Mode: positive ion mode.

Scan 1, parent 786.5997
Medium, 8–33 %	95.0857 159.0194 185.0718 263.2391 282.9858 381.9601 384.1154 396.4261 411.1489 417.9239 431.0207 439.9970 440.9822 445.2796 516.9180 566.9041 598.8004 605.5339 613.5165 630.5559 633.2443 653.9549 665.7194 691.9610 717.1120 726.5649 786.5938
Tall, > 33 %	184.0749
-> Tentative composition C44H85NO8P+. It comes off at 6.4 min.

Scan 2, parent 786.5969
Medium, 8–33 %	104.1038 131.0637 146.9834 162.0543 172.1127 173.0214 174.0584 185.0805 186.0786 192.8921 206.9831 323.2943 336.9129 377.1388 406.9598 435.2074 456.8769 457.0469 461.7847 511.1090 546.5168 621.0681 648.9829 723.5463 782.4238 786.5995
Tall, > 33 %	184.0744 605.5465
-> Tentative composition C44H85NO8P+. Likely class: Glycerophospholipids. It comes off at 6.5 min.
Assigned peaks: m/z 146.9834 C4H4O4P+; m/z 162.0543 C9H8NO2+; m/z 172.1127 C12H14N+; m/z 323.2943 C21H39O2+; m/z 605.5465 C39H73O4+; m/z 786.5995 C44H85NO8P+ (precursor)

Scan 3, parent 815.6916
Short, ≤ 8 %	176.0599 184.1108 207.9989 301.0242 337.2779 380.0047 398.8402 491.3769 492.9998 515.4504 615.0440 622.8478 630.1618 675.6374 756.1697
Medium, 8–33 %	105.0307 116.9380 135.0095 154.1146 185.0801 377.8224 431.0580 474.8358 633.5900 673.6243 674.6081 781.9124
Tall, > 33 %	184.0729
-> A weak lead: SM 42:1;O2, C47H95N2O6P, [M+H]+. This scan alone may not settle the call. It comes off at 6.7 min.
Assigned peaks: m/z 184.1108 C13H14N+; m/z 207.9989 C5H7NO6P+; m/z 673.6243 C41H86O4P+

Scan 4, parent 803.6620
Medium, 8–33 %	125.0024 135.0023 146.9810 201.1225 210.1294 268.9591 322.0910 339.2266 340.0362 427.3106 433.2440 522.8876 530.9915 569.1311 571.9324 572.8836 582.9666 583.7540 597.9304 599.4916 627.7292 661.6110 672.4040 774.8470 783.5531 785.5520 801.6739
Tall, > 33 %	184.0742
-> Tentative composition C45H92N2O7P+. It comes off at 6.8 min.

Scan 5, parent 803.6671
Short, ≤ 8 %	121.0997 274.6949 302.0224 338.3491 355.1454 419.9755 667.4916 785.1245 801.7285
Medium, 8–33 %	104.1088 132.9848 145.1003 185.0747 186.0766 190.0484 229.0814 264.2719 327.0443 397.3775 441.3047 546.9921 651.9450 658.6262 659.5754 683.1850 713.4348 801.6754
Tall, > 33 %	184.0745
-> A weak lead: SM 40:0;O4, C45H93N2O8P, [M+H-H2O]+. It comes off at 7.0 min.
Assigned peaks: m/z 121.0997 C9H13+; m/z 145.1003 C11H13+; m/z 397.3775 C24H49N2O2+; m/z 658.6262 C40H85NO3P+

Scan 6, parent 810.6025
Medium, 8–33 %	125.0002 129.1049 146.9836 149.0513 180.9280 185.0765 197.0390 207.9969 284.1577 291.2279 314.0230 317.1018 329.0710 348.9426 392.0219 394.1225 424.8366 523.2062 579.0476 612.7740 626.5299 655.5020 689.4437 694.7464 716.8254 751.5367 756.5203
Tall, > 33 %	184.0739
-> Probably PC 38:4, C46H84NO8P, as [M+H]+. It comes off at 7.0 min.
Assigned peaks: m/z 125.0002 C2H6O4P+; m/z 146.9836 C4H4O4P+; m/z 655.5020 C38H72O6P+

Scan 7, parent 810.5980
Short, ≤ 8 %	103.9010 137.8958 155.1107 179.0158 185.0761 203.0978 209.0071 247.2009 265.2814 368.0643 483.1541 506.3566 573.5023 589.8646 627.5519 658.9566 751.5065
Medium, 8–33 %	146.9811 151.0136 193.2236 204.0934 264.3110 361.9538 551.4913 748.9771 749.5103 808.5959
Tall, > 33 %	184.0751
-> Probably PC 38:4, C46H84NO8P, as [M+H]+. It comes off at 7.3 min.
Assigned peaks: m/z 151.0136 C4H8O4P+; m/z 506.3566 C26H53NO6P+

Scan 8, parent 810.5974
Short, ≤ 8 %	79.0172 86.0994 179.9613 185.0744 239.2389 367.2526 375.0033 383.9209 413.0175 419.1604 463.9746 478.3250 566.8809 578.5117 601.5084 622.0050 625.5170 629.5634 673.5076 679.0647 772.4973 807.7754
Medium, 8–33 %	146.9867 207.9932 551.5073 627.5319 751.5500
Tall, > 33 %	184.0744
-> C46H85NO8P+; most likely C46H84NO8P as [M+H]+. No structure assigned. Likely class: Glycerophospholipids. It comes off at 7.5 min.
Assigned peaks: m/z 79.0172 C5H3O+; m/z 478.3250 C24H49NO6P+; m/z 578.5117 C36H68NO4+; m/z 627.5319 C41H71O4+

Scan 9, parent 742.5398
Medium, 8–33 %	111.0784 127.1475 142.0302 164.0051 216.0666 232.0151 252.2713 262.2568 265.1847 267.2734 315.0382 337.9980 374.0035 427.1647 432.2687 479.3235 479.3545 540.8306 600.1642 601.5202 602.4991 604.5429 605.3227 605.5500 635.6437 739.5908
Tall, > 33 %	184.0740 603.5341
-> Tentative composition C41H77NO8P+. Likely class: Glycerophospholipids. It comes off at 7.6 min.
Assigned peaks: m/z 127.1475 C9H19+; m/z 216.0666 C12H10NO3+; m/z 232.0151 C11H7NO3P+; m/z 432.2687 C18H43NO8P+; m/z 601.5202 C39H69O4+; m/z 603.5341 C39H71O4+; m/z 605.5500 C39H73O4+

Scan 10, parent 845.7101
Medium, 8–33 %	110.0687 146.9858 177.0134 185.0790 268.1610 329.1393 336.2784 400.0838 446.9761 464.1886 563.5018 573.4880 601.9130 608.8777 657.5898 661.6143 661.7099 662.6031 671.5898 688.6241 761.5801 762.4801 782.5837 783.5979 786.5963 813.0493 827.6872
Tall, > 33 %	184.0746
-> A weak lead: PC O-40:2, C48H94NO7P, [M+NH4]+. It comes off at 7.7 min.

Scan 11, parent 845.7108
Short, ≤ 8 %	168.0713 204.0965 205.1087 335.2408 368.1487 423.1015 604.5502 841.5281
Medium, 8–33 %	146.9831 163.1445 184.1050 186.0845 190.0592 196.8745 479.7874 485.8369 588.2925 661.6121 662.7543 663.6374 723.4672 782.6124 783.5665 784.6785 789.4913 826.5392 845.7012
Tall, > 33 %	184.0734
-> Probably PC O-40:2, C48H94NO7P, as [M+NH4]+. It comes off at 7.9 min.
Assigned peaks: m/z 146.9831 C4H4O4P+; m/z 163.1445 C7H19N2O2+; m/z 662.7543 C46H96N+; m/z 845.7012 C48H98N2O7P+ (precursor)

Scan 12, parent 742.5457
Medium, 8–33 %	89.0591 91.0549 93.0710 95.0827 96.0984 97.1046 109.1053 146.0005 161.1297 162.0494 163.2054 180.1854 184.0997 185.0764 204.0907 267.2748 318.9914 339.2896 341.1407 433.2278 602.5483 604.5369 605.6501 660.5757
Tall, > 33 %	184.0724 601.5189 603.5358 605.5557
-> Low-mass fragments fit 93.0710 C7H9+, 91.0549 C7H7+, 89.0591 C4H9O2+. No confident formula. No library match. It comes off at 8.0 min.

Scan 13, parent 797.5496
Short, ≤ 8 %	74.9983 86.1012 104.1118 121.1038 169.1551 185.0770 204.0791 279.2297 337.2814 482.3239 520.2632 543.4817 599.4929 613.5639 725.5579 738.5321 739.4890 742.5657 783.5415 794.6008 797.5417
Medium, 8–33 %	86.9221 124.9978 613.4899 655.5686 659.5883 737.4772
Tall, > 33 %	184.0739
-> A weak lead: PC 36:5;O, C44H78NO9P, [M+H]+. The selected precursor is its M+1 isotope peak. It comes off at 8.3 min.

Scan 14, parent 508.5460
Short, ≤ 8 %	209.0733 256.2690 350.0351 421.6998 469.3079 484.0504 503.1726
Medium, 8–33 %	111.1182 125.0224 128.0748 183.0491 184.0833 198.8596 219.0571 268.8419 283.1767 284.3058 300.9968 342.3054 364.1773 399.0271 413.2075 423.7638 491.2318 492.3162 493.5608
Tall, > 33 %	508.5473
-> Tentative composition C34H70NO+. This scan alone may not settle the call. Much of the strong signal is not assigned to this ion. It comes off at 8.4 min.

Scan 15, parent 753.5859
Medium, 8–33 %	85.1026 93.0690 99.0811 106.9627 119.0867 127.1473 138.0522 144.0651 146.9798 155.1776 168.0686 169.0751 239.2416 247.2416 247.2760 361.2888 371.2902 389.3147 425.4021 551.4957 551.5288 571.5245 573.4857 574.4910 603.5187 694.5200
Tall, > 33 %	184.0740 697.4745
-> Tentative composition C43H82N2O6P+. This scan alone may not settle the call. It comes off at 8.5 min.
Assigned peaks: m/z 93.0690 C7H9+; m/z 99.0811 C6H11O+; m/z 127.1473 C9H19+; m/z 144.0651 C6H10NO3+; m/z 155.1776 C11H23+; m/z 169.0751 C11H9N2+; m/z 247.2416 C18H31+; m/z 361.2888 C27H37+; m/z 574.4910 C33H69NO4P+; m/z 694.5200 C40H73NO6P+

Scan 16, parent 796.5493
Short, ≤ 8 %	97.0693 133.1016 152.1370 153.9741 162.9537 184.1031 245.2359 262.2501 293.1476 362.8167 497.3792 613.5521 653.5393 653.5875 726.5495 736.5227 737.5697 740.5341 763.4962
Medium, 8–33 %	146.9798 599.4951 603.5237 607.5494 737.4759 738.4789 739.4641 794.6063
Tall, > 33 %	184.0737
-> C44H79NO9P+; most likely C44H78NO9P as [M+H]+. No structure assigned. Likely class: Glycerophospholipids. It comes off at 8.8 min.
Assigned peaks: m/z 133.1016 C10H13+; m/z 262.2501 C18H32N+; m/z 497.3792 C29H53O6+; m/z 613.5521 C41H73O3+; m/z 736.5227 C42H75NO7P+; m/z 737.4759 C41H70O9P+

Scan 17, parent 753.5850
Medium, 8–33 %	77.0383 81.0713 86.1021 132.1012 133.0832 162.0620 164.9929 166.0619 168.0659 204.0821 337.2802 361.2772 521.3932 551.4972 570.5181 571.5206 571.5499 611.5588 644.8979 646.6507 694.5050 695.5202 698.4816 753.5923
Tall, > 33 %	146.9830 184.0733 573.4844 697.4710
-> Tentative composition C43H82N2O6P+. This scan alone may not settle the call. It comes off at 8.8 min.
Assigned peaks: m/z 77.0383 C6H5+; m/z 132.1012 C6H14NO2+; m/z 146.9830 C4H4O4P+; m/z 166.0619 C5H13NO3P+; m/z 168.0659 C8H10NO3+; m/z 753.5923 C43H82N2O6P+ (precursor)

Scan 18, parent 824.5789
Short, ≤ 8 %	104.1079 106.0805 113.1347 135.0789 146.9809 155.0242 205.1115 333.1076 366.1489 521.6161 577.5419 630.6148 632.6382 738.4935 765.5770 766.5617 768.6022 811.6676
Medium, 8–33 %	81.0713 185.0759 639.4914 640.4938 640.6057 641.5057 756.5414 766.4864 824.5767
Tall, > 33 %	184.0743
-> C46H83NO9P+; most likely C46H82NO9P as [M+H]+. No structure assigned. Likely class: Glycerophospholipids. It comes off at 9.0 min.
Assigned peaks: m/z 104.1079 C5H14NO+; m/z 135.0789 C9H11O+; m/z 333.1076 C14H22O7P+; m/z 630.6148 C42H80NO2+; m/z 765.5770 C45H82O7P+; m/z 824.5767 C46H83NO9P+ (precursor)

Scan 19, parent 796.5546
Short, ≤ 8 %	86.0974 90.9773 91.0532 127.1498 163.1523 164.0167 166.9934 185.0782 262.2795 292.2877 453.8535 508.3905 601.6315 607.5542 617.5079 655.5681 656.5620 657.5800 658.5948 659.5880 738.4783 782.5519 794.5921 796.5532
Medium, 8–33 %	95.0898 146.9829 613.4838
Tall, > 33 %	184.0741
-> A weak lead: PC 36:5;O, C44H78NO9P, [M+H]+. This scan alone may not settle the call. It comes off at 9.3 min.
Assigned peaks: m/z 86.0974 C5H12N+; m/z 91.0532 C7H7+; m/z 146.9829 C4H4O4P+; m/z 508.3905 C30H55NO3P+; m/z 655.5681 C43H75O4+; m/z 656.5620 C42H74NO4+; m/z 657.5800 C43H77O4+; m/z 796.5532 C44H79NO9P+ (precursor)

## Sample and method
MS platform: maXis
This injection: run type: blank
Dataset: 3D WinCF Tubes
Tags: cystic fibrosis
Repository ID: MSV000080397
